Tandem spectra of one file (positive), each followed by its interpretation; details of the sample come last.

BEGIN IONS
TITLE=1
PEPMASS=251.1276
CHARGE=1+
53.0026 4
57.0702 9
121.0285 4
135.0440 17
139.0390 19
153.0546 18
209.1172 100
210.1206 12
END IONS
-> C14H19O4+; most likely C14H18O4 as [M+H]+. No structure assigned. Confidence 0.79. RT 10.5 min.
Peaks: 209.1172 C12H17O3+; 153.0546 C8H9O3+; 139.0390 C7H7O3+; 135.0440 C8H7O2+; 121.0285 C7H5O2+; 57.0702 C4H9+; 53.0026 C3HO+

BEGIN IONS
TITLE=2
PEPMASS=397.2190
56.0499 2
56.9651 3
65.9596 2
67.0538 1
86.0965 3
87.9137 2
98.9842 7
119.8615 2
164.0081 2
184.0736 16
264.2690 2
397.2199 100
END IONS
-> Low-mass fragments fit 86.0965 C5H12N+, 67.0538 C5H7+, 56.0499 C3H6N+. RT 10.4 min.

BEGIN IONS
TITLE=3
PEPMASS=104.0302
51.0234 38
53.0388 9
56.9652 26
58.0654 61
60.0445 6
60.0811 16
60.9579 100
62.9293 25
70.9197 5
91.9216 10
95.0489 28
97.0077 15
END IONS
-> No annotation. RT 10.4 min.

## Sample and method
Organism: Homo sapiens
Instrument: Q Exactive
Material: plasma
Clinical group: first episode psychosis
Title: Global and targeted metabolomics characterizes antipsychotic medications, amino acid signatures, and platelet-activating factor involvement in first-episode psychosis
